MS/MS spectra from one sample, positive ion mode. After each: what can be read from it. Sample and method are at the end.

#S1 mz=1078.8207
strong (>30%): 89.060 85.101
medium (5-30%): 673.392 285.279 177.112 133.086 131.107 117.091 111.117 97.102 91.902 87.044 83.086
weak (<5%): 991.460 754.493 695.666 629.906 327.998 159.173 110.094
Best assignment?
Small ions: 131.107 C7H15O2+, 117.091 C6H13O2+, 111.117 C8H15+, 97.102 C7H13+, 89.060 C4H9O2+, 87.044 C4H7O2+, 85.101 C6H13+, 83.086 C6H11+. Possible markers: 89.060 (polyethylene glycol unit). No confident formula. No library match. Eluted at 8.4 min.

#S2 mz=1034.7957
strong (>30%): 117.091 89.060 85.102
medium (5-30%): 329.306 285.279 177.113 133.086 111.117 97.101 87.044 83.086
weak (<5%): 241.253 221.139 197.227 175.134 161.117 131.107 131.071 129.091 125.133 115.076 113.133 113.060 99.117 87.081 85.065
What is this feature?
Small ions: 133.086 C6H13O3+, 117.091 C6H13O2+, 111.117 C8H15+, 97.101 C7H13+, 89.060 C4H9O2+, 87.044 C4H7O2+, 85.102 C6H13+, 83.086 C6H11+. Possible markers: 133.086 (polyethylene glycol unit), 89.060 (polyethylene glycol unit). No confident formula. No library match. Eluted at 8.4 min.

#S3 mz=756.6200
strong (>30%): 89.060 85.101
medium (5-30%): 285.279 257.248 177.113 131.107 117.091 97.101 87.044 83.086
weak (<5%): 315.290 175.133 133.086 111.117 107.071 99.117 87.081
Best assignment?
Likely formula C40H82O11 ([M+NH4]+, ion C40H86NO11+). Eluted at 8.4 min.
Fragment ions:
- 83.086 C6H11+
- 85.101 C6H13+
- 87.044 C4H7O2+
- 97.101 C7H13+
- 111.117 C8H15+
- 117.091 C6H13O2+
- 131.107 C7H15O2+
- 257.248 C16H33O2+
- 285.279 C18H37O2+
- 315.290 C19H39O3+
Structure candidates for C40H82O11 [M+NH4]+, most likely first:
- CCCCCCCCCCCCCCOCCOCCOCCOCCOCCOCCOCCOCCOCCOCCOCCCCCC (in silico): 5%
- CCCCCCCCCCCCCCOCC(C)OCC(C)OCC(C)OCC(C)OCC(C)OCC(C)OCCOCCOCCOCCO: 5%
- other: 90%

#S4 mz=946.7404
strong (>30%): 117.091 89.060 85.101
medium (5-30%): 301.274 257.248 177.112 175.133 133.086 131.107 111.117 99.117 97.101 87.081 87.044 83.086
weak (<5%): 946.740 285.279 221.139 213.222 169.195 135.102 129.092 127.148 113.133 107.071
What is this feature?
Small ions: 133.086 C6H13O3+, 131.107 C7H15O2+, 117.091 C6H13O2+, 111.117 C8H15+, 99.117 C7H15+, 97.101 C7H13+, 89.060 C4H9O2+, 87.081 C5H11O+, 87.044 C4H7O2+, 85.101 C6H13+, 83.086 C6H11+. Possible markers: 133.086 (polyethylene glycol unit), 89.060 (polyethylene glycol unit). No confident formula. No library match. Eluted at 8.4 min.

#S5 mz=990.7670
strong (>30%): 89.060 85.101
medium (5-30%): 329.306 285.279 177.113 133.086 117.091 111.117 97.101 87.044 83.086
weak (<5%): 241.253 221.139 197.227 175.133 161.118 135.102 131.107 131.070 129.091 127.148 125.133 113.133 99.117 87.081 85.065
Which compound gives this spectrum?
Small ions: 133.086 C6H13O3+, 117.091 C6H13O2+, 111.117 C8H15+, 97.101 C7H13+, 89.060 C4H9O2+, 87.044 C4H7O2+, 85.101 C6H13+, 83.086 C6H11+. Possible markers: 133.086 (polyethylene glycol unit), 89.060 (polyethylene glycol unit). No confident formula. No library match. Eluted at 8.4 min.

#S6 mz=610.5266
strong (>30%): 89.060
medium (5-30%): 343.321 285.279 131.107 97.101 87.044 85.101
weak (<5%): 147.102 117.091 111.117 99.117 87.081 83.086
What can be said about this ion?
Ion formula probably C33H72NO8+. Eluted at 8.4 min.
Fragment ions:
- 83.086 C6H11+
- 85.101 C6H13+
- 87.044 C4H7O2+
- 97.101 C7H13+
- 117.091 C6H13O2+
- 131.107 C7H15O2+
- 147.102 C7H15O3+
- 285.279 C18H37O2+
Structure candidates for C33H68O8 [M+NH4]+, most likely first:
- CCCCCCCCCCCCCCOCC(C)OCC(C)OCC(C)OCC(C)OCC(C)OCCOCCO: 11%
- CCCCCCCCCCCCCCOCCOCCOC(C)COC(C)COC(C)COC(C)COC(C)CO (in silico): 3%
- other: 86%

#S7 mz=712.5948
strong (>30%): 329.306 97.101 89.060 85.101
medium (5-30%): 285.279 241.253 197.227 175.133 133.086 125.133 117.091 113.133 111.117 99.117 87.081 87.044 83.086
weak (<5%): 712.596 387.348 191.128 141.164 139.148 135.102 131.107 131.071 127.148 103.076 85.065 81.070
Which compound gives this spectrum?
Likely formula C38H78O10 ([M+NH4]+, ion C38H82NO10+). Eluted at 8.5 min.
Fragment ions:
- 83.086 C6H11+
- 85.101 C6H13+
- 87.044 C4H7O2+
- 87.081 C5H11O+
- 97.101 C7H13+
- 99.117 C7H15+
- 111.117 C8H15+
- 113.133 C8H17+
- 117.091 C6H13O2+
- 125.133 C9H17+
- 127.148 C9H19+
- 175.133 C9H19O3+
- 191.128 C9H19O4+
- 197.227 C14H29+
- 241.253 C16H33O+
- 285.279 C18H37O2+
- 329.306 C20H41O3+
- 387.348 C23H47O4+
- 712.596 C38H82NO10+ (precursor)
Structure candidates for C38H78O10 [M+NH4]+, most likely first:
- CCCCCCCCCCCCCCOCCOCCOCCOC(C)COC(C)COC(C)COC(C)COC(C)COC(C)CO (in silico): 8%
- CCCCCCCCCCCCCCOCC(C)OCC(C)OCC(C)OCC(C)OCC(C)OCC(C)OCCOCCOCCO: 6%
- other: 86%

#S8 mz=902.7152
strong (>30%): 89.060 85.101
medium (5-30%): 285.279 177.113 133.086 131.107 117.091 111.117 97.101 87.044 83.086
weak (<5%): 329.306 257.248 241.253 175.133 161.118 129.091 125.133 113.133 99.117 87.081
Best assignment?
Small ions: 133.086 C6H13O3+, 131.107 C7H15O2+, 117.091 C6H13O2+, 111.117 C8H15+, 97.101 C7H13+, 89.060 C4H9O2+, 87.044 C4H7O2+, 85.101 C6H13+, 83.086 C6H11+. Possible markers: 89.060 (polyethylene glycol unit). No confident formula. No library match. Eluted at 8.5 min.

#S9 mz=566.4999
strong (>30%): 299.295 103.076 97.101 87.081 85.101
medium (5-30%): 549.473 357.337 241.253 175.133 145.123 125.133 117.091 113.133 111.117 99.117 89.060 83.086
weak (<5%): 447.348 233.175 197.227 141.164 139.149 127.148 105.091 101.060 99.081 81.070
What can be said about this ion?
Tentatively CCCCCCCCCCCCCCCOCC(C)OCC(C)OCC(C)OCC(C)OCCOCCO or a related isomer (C31H64O7, [M+NH4]+). Eluted at 8.5 min.
Fragment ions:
- 83.086 C6H11+
- 85.101 C6H13+
- 87.081 C5H11O+
- 97.101 C7H13+
- 99.117 C7H15+
- 103.076 C5H11O2+
- 111.117 C8H15+
- 113.133 C8H17+
- 117.091 C6H13O2+
- 125.133 C9H17+
- 127.148 C9H19+
- 141.164 C10H21+
- 145.123 C8H17O2+
- 175.133 C9H19O3+
- 197.227 C14H29+
- 241.253 C16H33O+
- 299.295 C19H39O2+
- 549.473 C31H65O7+ loss of NH3

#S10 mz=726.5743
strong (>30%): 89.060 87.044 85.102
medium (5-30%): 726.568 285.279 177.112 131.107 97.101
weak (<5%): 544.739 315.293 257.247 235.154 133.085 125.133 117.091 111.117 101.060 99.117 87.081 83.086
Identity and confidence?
Likely formula C38H76O11 ([M+NH4]+, ion C38H80NO11+). Eluted at 8.5 min.
Fragment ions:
- 83.086 C6H11+
- 85.102 C6H13+
- 87.044 C4H7O2+
- 97.101 C7H13+
- 111.117 C8H15+
- 117.091 C6H13O2+
- 131.107 C7H15O2+
- 257.247 C16H33O2+
- 285.279 C18H37O2+
- 726.568 C38H80NO11+ (precursor)

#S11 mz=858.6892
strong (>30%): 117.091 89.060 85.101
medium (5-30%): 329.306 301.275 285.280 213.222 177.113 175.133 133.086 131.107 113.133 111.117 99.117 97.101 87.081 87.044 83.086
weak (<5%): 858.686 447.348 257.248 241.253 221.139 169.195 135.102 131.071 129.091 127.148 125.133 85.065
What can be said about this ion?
Likely formula C45H92O13 ([M+NH4]+, ion C45H96NO13+). Eluted at 8.5 min.
Fragment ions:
- 83.086 C6H11+
- 85.101 C6H13+
- 87.044 C4H7O2+
- 87.081 C5H11O+
- 97.101 C7H13+
- 99.117 C7H15+
- 111.117 C8H15+
- 113.133 C8H17+
- 117.091 C6H13O2+
- 125.133 C9H17+
- 131.107 C7H15O2+
- 169.195 C12H25+
- 175.133 C9H19O3+
- 213.222 C14H29O+
- 285.280 C18H37O2+
- 301.275 C18H37O3+
- 329.306 C20H41O3+
- 858.686 C45H96NO13+ (precursor)

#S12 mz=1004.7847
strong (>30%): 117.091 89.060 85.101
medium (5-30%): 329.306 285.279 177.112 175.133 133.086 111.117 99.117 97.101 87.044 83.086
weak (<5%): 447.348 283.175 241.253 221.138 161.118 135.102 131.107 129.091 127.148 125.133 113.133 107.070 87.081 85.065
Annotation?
Small ions: 133.086 C6H13O3+, 117.091 C6H13O2+, 111.117 C8H15+, 99.117 C7H15+, 97.101 C7H13+, 89.060 C4H9O2+, 87.044 C4H7O2+, 85.101 C6H13+, 83.086 C6H11+. Possible markers: 133.086 (polyethylene glycol unit), 89.060 (polyethylene glycol unit). No confident formula. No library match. Eluted at 8.6 min.

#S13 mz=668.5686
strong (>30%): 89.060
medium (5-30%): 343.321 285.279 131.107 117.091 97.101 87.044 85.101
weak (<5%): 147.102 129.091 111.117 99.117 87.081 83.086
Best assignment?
Ion formula probably C36H78NO9+. Eluted at 8.6 min.
Fragment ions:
- 83.086 C6H11+
- 85.101 C6H13+
- 87.044 C4H7O2+
- 97.101 C7H13+
- 117.091 C6H13O2+
- 131.107 C7H15O2+
- 147.102 C7H15O3+
- 285.279 C18H37O2+
- 343.321 C21H43O3+

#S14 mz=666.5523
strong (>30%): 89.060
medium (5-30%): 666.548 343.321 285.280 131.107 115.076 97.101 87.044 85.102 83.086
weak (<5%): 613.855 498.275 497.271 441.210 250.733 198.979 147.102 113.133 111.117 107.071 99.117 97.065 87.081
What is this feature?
Ion formula probably C36H76NO9+. Eluted at 8.6 min.
Fragment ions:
- 83.086 C6H11+
- 85.102 C6H13+
- 87.044 C4H7O2+
- 97.065 C6H9O+
- 97.101 C7H13+
- 115.076 C6H11O2+
- 131.107 C7H15O2+
- 147.102 C7H15O3+
- 285.280 C18H37O2+
- 343.321 C21H43O3+
- 666.548 C36H76NO9+ (precursor)

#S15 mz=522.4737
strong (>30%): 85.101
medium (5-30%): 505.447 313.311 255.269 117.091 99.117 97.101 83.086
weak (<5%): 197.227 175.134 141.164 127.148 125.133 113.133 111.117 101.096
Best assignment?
Likely formula C29H60O6 ([M+NH4]+, ion C29H64NO6+). Eluted at 8.6 min.
Fragment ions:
- 83.086 C6H11+
- 85.101 C6H13+
- 97.101 C7H13+
- 99.117 C7H15+
- 111.117 C8H15+
- 113.133 C8H17+
- 117.091 C6H13O2+
- 175.134 C9H19O3+
- 197.227 C14H29+
- 255.269 C17H35O+
- 505.447 C29H61O6+ loss of NH3
Structure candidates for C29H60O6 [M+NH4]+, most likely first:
- CCCCCCCCCCCCCCOCC(C)OCC(C)OCC(C)OCC(C)OCC(C)O (in silico): 18%
- other: 82%

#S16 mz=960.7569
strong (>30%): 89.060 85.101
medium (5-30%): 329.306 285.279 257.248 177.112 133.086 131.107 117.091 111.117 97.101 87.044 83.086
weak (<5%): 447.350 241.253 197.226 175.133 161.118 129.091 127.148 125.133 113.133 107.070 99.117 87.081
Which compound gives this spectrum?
Ion formula probably C50H106NO15+. Eluted at 8.6 min.
Fragment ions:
- 83.086 C6H11+
- 85.101 C6H13+
- 87.044 C4H7O2+
- 89.060 C4H9O2+
- 97.101 C7H13+
- 99.117 C7H15+
- 111.117 C8H15+
- 117.091 C6H13O2+
- 131.107 C7H15O2+
- 133.086 C6H13O3+
- 175.133 C9H19O3+
- 177.112 C8H17O4+
- 257.248 C16H33O2+
- 285.279 C18H37O2+
- 329.306 C20H41O3+

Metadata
Organism listed for the study: Homo sapiens
Mass spectrometer: Q Exactive
Extract: ethanol
Setting: house
Material: surface swab
Project: Homechem LCMS data
